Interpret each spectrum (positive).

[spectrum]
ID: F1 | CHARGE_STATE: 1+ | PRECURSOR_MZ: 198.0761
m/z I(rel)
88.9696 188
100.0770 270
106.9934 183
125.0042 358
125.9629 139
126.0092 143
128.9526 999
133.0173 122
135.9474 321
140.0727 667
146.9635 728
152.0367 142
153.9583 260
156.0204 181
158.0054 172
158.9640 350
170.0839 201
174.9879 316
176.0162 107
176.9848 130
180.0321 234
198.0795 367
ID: Ion formula probably C9H12NO4+. This ion alone may not settle the call. Some main peaks are unassigned, so the spectrum may be mixed. tR 36 s.

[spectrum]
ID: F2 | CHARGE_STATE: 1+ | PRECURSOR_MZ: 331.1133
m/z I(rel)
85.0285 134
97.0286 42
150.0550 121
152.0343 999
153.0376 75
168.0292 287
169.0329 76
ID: Ion C13H19N2O8+, likely [M+NH4]+ of C13H15NO8; structure open. Estimated probability 0.71. tR 34 s.
Annotated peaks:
85.0285: C4H5O2+
97.0286: C5H5O2+
150.0550: C8H8NO2+
152.0343: C7H6NO3+
168.0292: C7H6NO4+

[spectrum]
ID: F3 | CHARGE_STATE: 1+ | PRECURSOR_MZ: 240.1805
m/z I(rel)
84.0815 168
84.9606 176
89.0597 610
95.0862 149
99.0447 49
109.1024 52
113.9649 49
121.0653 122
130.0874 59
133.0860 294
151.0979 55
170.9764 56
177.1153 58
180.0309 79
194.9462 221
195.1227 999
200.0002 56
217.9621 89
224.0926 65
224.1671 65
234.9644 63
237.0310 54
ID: Tentatively 3,6,9,12-Tetraoxatetradecan-1-ol, CCOCCOCCOCCOCCO (C10H22O5, [M+NH4]+). Estimated probability 0.67. tR 34 s.
Annotated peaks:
89.0597: C4H9O2+
95.0862: C7H11+
99.0447: C5H7O2+
121.0653: C8H9O+
195.1227: C8H19O5+ (loss of C2H7N)
Possible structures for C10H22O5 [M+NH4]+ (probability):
3,6,9,12-Tetraoxatetradecan-1-ol, CCOCCOCCOCCOCCO 67%
other 33%

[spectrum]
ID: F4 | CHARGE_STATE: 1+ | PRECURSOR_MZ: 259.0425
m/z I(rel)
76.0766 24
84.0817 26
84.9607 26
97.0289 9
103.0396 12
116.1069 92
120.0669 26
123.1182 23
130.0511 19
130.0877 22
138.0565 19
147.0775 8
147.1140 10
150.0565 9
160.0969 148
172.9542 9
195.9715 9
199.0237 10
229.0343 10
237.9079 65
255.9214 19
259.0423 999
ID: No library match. Formula: undetermined. By mass alone: 103.0396 C4H7O3+, 97.0289 C5H5O2+. tR 34 s.

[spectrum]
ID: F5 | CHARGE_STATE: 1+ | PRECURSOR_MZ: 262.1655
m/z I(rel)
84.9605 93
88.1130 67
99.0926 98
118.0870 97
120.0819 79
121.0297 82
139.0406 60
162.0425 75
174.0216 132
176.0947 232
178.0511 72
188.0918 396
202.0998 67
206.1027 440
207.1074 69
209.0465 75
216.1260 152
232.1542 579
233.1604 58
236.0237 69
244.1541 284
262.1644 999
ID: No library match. Tentative formulas, best first: C12H24NO5+ (39% of fragment height). Top candidate: [M+H]+ of C12H23NO5. Under C12H24NO5+: peaks explained: 244.1541 C12H22NO4+, 232.1542 C11H22NO4+, 206.1027 C8H16NO5+, 188.0918 C8H14NO4+, 118.0870 C5H12NO2+, 88.1130 C5H14N+. Losses from the precursor: H2O to 244.1541, CH2O to 232.1542, C4H8 to 206.1027. tR 30 s.

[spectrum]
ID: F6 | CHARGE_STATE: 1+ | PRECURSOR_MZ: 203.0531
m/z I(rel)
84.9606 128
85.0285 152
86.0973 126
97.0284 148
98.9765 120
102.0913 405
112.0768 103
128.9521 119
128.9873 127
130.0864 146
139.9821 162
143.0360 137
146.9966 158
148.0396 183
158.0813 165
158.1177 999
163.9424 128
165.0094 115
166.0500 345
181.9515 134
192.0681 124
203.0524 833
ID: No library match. Formula: undetermined. By mass alone: 97.0284 C5H5O2+. tR 31 s.

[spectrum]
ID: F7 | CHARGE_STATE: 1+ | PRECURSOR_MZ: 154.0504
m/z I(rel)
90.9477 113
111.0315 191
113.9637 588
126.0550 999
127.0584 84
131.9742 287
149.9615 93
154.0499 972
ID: Ion C7H8NO3+, likely [M+H]+ of C7H7NO3; structure open. This scan alone may not settle the call. Estimated probability 0.82. tR 30 s.
Annotated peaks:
111.0315: C5H5NO2+•
126.0550: C6H8NO2+ (loss of CO)
154.0499: C7H8NO3+ (precursor)
Possible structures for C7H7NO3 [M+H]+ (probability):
2-amino-5-methoxycyclohexa-2,5-diene-1,4-dione, COC1=CC(=O)C(N)=CC1=O 17%
2-amino-6-methoxycyclohexa-2,5-diene-1,4-dione, COC1=CC(=O)C=C(N)C1=O 10%
4-amino-5-methoxycyclohexa-3,5-diene-1,2-dione, COC1=CC(=O)C(=O)C=C1N 6%
other 67%

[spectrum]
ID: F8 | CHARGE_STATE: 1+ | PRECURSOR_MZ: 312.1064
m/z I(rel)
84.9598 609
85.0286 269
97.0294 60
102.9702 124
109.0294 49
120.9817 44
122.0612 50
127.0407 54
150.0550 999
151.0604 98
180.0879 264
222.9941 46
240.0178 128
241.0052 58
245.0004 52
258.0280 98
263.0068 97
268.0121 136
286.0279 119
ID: Ion formula probably C14H18NO7+. tR 38 s.

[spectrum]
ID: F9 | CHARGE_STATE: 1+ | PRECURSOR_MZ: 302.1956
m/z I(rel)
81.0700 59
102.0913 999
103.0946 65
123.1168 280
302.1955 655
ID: Tentatively CC1(C)CC(OC(=O)CCC(=O)O)CC(C)(C)N1CCO (C15H27NO5, [M+H]+). Estimated probability 0.66. tR 38 s.
Annotated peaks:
81.0700: C6H9+
102.0913: C5H12NO+
302.1955: C15H28NO5+ (precursor)
Possible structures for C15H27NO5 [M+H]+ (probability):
CC1(C)CC(OC(=O)CCC(=O)O)CC(C)(C)N1CCO 66%
CC1(C)CC(O)CC(C)(C)N1CCOC(=O)CCC(=O)O 5%
CCON1C(C)(C)CC(OC(=O)CCC(=O)O)CC1(C)C 4%
CC(O)N1C(C)(C)CC(OC(=O)CCC(=O)O)CC1(C)C 3%
other 22%

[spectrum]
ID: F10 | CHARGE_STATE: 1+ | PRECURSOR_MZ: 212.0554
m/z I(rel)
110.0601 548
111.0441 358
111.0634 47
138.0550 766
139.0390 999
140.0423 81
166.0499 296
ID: Likely DIMBOA, COc1ccc2c(c1)OC(O)C(=O)N2O (C9H9NO5, [M+H]+). Estimated probability 0.74. tR 36 s.
Annotated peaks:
110.0601: C6H8NO+
111.0441: C6H7O2+
138.0550: C7H8NO2+ (loss of C2H2O3)
139.0390: C7H7O3+ (loss of C2H3NO2)
166.0499: C8H8NO3+ (loss of CH2O2)
Possible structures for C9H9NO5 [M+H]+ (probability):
DIMBOA, COc1ccc2c(c1)OC(O)C(=O)N2O 74%
2,5-dihydroxy-7-methoxy-4H-1,4-benzoxazin-3-one, COc1cc(O)c2c(c1)OC(O)C(=O)N2 3%
other 23%

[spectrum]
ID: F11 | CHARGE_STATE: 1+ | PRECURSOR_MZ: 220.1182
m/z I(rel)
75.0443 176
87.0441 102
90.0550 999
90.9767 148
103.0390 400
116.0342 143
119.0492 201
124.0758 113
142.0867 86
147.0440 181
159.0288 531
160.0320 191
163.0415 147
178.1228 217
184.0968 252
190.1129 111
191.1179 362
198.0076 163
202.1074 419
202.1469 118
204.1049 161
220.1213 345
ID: Tentatively pantothenic acid, CC(C)(CO)C(O)C(=O)NCCC(=O)O (C9H17NO5, [M+H]+). Estimated probability 0.58. tR 37 s.
Annotated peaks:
75.0443: C3H7O2+
87.0441: C4H7O2+
90.0550: C3H8NO2+
103.0390: C4H7O3+
116.0342: C4H6NO3+
119.0492: C8H7O+
124.0758: C7H10NO+ (loss of C2H8O4)
142.0867: C7H12NO2+ (loss of C2H6O3)
184.0968: C9H14NO3+ (loss of 2 H2O)
202.1074: C9H16NO4+ (loss of H2O)
Possible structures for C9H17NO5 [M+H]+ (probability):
pantothenic acid, CC(C)(CO)C(O)C(=O)NCCC(=O)O 58%
Hyacinthacine c4, CC1C(O)C(O)C2C(O)C(O)C(CO)N12 3%
COC(=O)CNC(=O)C(O)C(C)(C)CO 3%
other 36%

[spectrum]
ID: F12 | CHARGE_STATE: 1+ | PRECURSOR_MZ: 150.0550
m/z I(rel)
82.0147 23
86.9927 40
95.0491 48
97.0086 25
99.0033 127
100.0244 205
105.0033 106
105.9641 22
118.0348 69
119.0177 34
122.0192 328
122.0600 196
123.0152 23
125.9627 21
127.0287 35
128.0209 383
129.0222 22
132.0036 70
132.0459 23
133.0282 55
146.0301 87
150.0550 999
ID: Ion formula probably C8H8NO2+. This scan alone may not settle the call. tR 37 s.

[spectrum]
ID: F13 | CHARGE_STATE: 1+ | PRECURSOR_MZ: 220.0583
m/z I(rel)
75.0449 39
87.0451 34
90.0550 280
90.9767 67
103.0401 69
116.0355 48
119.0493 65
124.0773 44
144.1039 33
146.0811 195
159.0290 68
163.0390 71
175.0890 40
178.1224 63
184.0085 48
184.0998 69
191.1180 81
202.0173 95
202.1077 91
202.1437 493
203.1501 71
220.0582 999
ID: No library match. Formula: undetermined. By mass alone: 90.0550 C3H8NO2+. tR 32 s.

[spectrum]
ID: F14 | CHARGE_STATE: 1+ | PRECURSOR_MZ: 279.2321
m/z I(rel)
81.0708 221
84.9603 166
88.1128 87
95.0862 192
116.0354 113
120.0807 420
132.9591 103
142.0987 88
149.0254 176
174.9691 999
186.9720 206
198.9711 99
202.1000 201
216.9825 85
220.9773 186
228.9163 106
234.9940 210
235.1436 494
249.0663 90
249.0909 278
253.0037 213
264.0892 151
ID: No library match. Formula: undetermined. By mass alone: 95.0862 C7H11+, 88.1128 C5H14N+. tR 30 s.

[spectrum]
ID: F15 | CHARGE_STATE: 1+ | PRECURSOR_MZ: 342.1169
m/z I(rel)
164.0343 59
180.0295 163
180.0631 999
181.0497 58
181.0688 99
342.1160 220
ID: Ion C13H21NNaO8+, likely [M+Na]+ of C13H21NO8; structure open. Estimated probability 0.83. tR 33 s.
Annotated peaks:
164.0343: C8H6NO3+
180.0295: C8H6NO4+
180.0631: C7H11NNaO3+
181.0497: C9H9O4+
342.1160: C13H21NNaO8+ (precursor)

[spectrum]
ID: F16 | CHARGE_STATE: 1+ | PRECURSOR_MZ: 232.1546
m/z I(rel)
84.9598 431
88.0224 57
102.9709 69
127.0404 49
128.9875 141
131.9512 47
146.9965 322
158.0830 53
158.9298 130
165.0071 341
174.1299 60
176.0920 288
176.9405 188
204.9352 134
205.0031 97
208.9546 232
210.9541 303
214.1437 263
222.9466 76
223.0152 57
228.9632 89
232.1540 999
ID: The ion is C11H22NO4+. This scan alone may not settle the call. Some main peaks are unassigned, so the spectrum may be mixed. tR 33 s.

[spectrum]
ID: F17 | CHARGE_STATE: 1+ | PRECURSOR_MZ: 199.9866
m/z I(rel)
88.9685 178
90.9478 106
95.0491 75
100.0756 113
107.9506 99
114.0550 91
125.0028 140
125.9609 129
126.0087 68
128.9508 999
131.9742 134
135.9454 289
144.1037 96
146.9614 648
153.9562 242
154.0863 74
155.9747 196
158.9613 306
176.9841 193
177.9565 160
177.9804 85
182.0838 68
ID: Reads as inorganic or metal-containing ion. Estimated probability 0.80. tR 38 s.

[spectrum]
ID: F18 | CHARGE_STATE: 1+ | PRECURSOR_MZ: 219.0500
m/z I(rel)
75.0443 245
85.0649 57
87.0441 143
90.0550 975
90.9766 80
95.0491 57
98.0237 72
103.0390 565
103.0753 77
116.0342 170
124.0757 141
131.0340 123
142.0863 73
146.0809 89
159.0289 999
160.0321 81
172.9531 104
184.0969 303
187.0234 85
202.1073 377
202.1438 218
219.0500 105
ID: Ion formula probably C8H11O7+. This scan alone may not settle the call. Some main peaks are unassigned, so the spectrum may be mixed. tR 35 s.

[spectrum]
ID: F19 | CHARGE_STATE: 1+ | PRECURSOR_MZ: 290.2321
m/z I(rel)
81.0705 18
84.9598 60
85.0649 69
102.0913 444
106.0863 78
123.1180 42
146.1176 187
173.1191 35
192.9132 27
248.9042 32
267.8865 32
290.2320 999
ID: Ion formula probably C15H32NO4+. Estimated probability 0.81. tR 35 s.
Annotated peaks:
81.0705: C6H9+
85.0649: C5H9O+
290.2320: C15H32NO4+ (precursor)

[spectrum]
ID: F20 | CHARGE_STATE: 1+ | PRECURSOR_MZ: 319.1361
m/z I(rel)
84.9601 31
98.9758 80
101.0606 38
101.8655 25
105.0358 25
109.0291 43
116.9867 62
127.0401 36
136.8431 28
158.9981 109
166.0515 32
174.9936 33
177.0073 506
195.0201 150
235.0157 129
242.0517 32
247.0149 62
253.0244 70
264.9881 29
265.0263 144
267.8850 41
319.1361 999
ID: The ion is C12H24NaO8+. This scan alone may not settle the call. Some main peaks are unassigned, so the spectrum may be mixed. tR 38 s.

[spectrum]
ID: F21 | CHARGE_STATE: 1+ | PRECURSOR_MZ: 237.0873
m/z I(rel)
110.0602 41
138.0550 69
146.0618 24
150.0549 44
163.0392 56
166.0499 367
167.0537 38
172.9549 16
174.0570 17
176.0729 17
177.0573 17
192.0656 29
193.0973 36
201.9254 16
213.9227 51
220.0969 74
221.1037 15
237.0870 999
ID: Reads as calcium adduct ion (CaC5H17N4O4+). Estimated probability 0.54. tR 34 s.

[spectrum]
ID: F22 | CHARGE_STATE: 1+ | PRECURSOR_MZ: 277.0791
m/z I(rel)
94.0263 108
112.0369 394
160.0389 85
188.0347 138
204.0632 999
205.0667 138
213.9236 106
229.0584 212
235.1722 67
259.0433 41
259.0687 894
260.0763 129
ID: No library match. Tentative formulas, best first: C11H14N2NaO5+ (69% of fragment height). Losses from the precursor: H2O to 259.0687. tR 35 s.

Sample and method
Source: Zea mays with Bacillus subtilis
Instrument: Q-Exactive
Preparation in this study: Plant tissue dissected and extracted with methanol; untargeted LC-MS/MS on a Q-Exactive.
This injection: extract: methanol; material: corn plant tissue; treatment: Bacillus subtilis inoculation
Dataset: Corn-Bacillus Interaction V
Repository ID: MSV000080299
